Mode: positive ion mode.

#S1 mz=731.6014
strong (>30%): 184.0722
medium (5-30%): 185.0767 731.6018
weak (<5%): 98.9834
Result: Ion formula C41H84N2O6P+; adduct and structure open. Likely class: Sphingolipids. A better scan would help confirm this. Estimated probability 0.92. Retention time: 10.9 min.

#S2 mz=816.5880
strong (>30%): 184.0728 816.5856 [C46H84NNaO7P+ precursor]
medium (5-30%): 146.9827 185.0747 633.5174 757.5140 [C43H75NaO7P+ (loss of C3H9N)] 812.6045 813.6138 813.6833 814.6851
Result: Ion formula probably C46H84NNaO7P+. Likely class: Glycerophospholipids. Estimated probability 0.77. Retention time: 11.0 min.

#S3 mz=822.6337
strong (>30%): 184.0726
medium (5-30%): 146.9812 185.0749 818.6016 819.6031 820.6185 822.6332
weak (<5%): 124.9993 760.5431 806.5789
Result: Likely formula C48H88NO7P ([M+H]+, ion C48H89NO7P+). Likely class: Glycerophospholipids. A better scan would help confirm this. Estimated probability 0.89. Retention time: 11.0 min.

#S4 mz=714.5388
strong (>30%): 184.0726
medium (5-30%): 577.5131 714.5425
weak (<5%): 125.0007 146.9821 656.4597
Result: Formula candidates: C38H78NNaO7P+ (100% of fragment height). Retention time: 11.0 min.

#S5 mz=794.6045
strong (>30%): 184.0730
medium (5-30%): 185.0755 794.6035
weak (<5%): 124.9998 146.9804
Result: Ion formula probably C46H85NO7P+. Likely class: Glycerophospholipids. Estimated probability 0.63. Retention time: 11.1 min.

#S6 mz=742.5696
strong (>30%): 184.0722
medium (5-30%): 146.9812 185.0761 603.5334 [C39H71O4+ (loss of C3H10NO3P)] 740.5505 742.5720 [C42H81NO7P+ precursor]
weak (<5%): 604.5469
Result: Likely formula C42H80NO7P ([M+H]+, ion C42H81NO7P+). Likely class: Glycerophospholipids. A better scan would help confirm this. Estimated probability 0.86. Retention time: 11.1 min.

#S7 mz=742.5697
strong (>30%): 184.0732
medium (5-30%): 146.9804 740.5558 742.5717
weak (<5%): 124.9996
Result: Tentatively the lipid PC O-34:3 (C42H80NO7P, [M+H]+). A better scan would help confirm this. Estimated probability 0.61. Retention time: 11.2 min.

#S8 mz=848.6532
strong (>30%): 184.0728
medium (5-30%): 146.9861 675.5314 [C38H76O7P+ (loss of C12H15N)] 845.6153 846.6158 848.6529 [C50H91NO7P+ precursor]
weak (<5%): 155.1783 [C11H23+]
Result: Likely formula C50H90NO7P ([M+H]+, ion C50H91NO7P+). Estimated probability 0.72. Retention time: 11.3 min.

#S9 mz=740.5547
strong (>30%): 184.0723
medium (5-30%): 125.0005 146.9798 603.5331 [C39H71O4+ (loss of C3H8NO3P)] 740.5544 [C42H79NO7P+ precursor]
weak (<5%): 185.0751 683.4774
Result: Ion formula probably C42H79NO7P+. This ion alone may not settle the call. Estimated probability 0.52. Retention time: 11.3 min.

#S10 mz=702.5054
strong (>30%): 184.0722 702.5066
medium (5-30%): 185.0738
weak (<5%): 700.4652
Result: Likely formula C38H72NO8P ([M+H]+, ion C38H73NO8P+). Likely class: Glycerophospholipids. Estimated probability 0.86. Retention time: 11.4 min.

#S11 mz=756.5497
strong (>30%): 146.9805 184.0728 756.5490 [C42H79NO8P+ precursor]
medium (5-30%): 239.2344 [C16H31O+] 361.2688 551.5006 [C35H67O4+] 574.4803 [C36H64NO4+ (loss of C6H15O4P)] 752.5299 753.5728 754.5569
Result: Likely formula C42H78NO8P ([M+H]+, ion C42H79NO8P+). Likely class: Glycerophospholipids. A better scan would help confirm this. Estimated probability 0.77. Retention time: 11.4 min.

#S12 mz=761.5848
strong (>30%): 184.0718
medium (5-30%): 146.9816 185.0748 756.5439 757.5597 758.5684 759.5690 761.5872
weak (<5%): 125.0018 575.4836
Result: Probably PC 34:1, C42H82NO8P, as [M+H]+. The selected precursor is its M+1 isotope peak. Estimated probability 0.74. Retention time: 11.4 min.

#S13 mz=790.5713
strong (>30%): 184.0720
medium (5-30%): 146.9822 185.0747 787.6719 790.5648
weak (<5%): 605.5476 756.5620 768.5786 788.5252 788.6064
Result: Ion formula probably C44H82NNaO7P+. Likely class: Glycerophospholipids. Estimated probability 0.74. Retention time: 11.4 min.

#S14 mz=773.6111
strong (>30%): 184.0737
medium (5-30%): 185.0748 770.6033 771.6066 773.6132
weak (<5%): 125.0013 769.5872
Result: Probably SM 38:2;O3, C43H85N2O7P, as [M+H]+. Estimated probability 0.83. Retention time: 11.4 min.

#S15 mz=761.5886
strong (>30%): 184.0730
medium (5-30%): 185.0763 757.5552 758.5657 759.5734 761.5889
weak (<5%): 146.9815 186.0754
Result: Probably PC 34:1, C42H82NO8P, as [M+H]+. The selected precursor is its M+1 isotope peak. Estimated probability 0.71. Retention time: 11.4 min.

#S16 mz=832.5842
strong (>30%): 146.9814 184.0723 649.5176 832.5839 [C46H84NNaO8P+ precursor]
medium (5-30%): 341.3033 [C21H41O3+] 342.3048 627.5334 650.5218 652.6069 773.5045 [C43H75NaO8P+ (loss of C3H9N)]
Result: Ion formula probably C46H84NNaO8P+. Likely class: Glycerophospholipids. Estimated probability 0.61. Retention time: 11.5 min.

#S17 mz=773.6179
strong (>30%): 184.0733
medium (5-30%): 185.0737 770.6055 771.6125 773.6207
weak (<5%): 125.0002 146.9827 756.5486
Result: Probably SM 38:2;O3, C43H85N2O7P, as [M+H]+. Estimated probability 0.82. Retention time: 11.5 min.

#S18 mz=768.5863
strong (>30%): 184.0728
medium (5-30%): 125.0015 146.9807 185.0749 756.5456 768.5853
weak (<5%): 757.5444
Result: Ion formula probably C44H83NO7P+. Likely class: Glycerophospholipids. A better scan would help confirm this. Estimated probability 0.86. Retention time: 11.6 min.

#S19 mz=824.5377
strong (>30%): 184.0721
medium (5-30%): 146.9811 185.0744 573.4894 [C37H65O4+] 756.5482 810.6026 820.6185 821.6231 822.6334 824.5359 [C45H79NO10P+ precursor]
Result: Ion formula probably C45H79NO10P+. Estimated probability 0.52. Retention time: 11.6 min.

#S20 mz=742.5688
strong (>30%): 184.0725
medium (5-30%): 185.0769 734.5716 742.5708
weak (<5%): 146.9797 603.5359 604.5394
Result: Formula candidates: C40H82NNaO7P+ (85% of fragment height). Retention time: 11.6 min.

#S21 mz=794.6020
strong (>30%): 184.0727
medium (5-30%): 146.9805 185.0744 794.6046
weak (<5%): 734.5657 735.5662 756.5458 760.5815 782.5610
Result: Likely formula C46H84NO7P ([M+H]+, ion C46H85NO7P+). Likely class: Glycerophospholipids. A better scan would help confirm this. Estimated probability 0.84. Retention time: 11.6 min.

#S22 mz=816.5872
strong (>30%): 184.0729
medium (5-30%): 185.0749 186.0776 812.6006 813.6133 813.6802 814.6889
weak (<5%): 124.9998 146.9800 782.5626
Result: Ion formula probably C46H84NNaO7P+. Likely class: Glycerophospholipids. A better scan would help confirm this. Estimated probability 0.72. Retention time: 11.6 min.

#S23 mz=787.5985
strong (>30%): 184.0730
medium (5-30%): 124.9991 146.9810 185.0754 603.5277 756.5488 [C42H79NO8P+ (loss of CH5N)] 783.5683 784.5756 785.5884 787.6061
Result: Ion formula probably C43H84N2O8P+. Retention time: 11.6 min.

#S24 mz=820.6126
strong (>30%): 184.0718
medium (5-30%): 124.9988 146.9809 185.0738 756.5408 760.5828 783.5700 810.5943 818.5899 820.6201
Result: Tentatively the lipid PC O-40:6 (C48H86NO7P, [M+H]+). A better scan would help confirm this. Estimated probability 0.56. Retention time: 11.6 min.

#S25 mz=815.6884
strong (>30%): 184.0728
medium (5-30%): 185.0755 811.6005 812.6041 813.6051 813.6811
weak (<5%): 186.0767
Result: Tentatively the lipid SM 42:2;O2 (C47H93N2O6P, [M+H]+). The selected precursor is its M+2 isotope peak. Estimated probability 0.51. Retention time: 11.6 min.

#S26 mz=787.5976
strong (>30%): 184.0718
medium (5-30%): 146.9808 185.0728 756.5482 [C42H79NO8P+ (loss of CH5N)] 783.5698 784.5700 785.5735 787.5928 [C43H84N2O8P+ precursor]
weak (<5%): 124.9995 147.9824
Result: Ion formula probably C43H84N2O8P+. Retention time: 11.7 min.

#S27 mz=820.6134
strong (>30%): 184.0715
medium (5-30%): 146.9790 551.5034 [C35H67O4+] 756.5500 760.6010 [C46H83NO5P+ (loss of C2H4O2)] 783.5701 784.5623 810.5961 818.5912 820.6048
Result: Probably PC O-40:6, C48H86NO7P, as [M+H]+. A better scan would help confirm this. Estimated probability 0.74. Retention time: 11.7 min.

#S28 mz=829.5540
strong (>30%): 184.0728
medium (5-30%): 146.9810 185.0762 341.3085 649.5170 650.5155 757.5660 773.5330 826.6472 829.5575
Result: Tentatively the lipid PC 40:9 (C48H78NO8P, [M+H]+). The selected precursor is its M+1 isotope peak. Estimated probability 0.67. Retention time: 11.7 min.

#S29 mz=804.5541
strong (>30%): 184.0730
medium (5-30%): 146.9814 551.5036 [C35H67O4+] 603.5256 756.5475 782.5751 783.5682 800.5674 802.5255 804.5579 [C46H79NO8P+ precursor]
Result: [M+H]+ of PC 38:7, C46H78NO8P. A better scan would help confirm this. Estimated probability 0.93. Retention time: 11.8 min.

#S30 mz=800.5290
strong (>30%): 184.0727
medium (5-30%): 120.9679 [C2H2O4P+] 125.0005 146.9793 185.0772 756.5486 782.5688 796.6129 797.6160 800.5176 [C46H75NO8P+ precursor]
Result: Likely formula C46H74NO8P ([M+H]+, ion C46H75NO8P+). Likely class: Glycerophospholipids. A better scan would help confirm this. Estimated probability 0.79. Retention time: 11.8 min.

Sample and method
Sample origin: Homo sapiens
MS platform: maXis
Clinical group: cystic fibrosis
Extract: ethyl acetate:methanol:water 2:2:1
Material: lung tissue
Title: Cystic Fibrosis Human lung tissue
MassIVE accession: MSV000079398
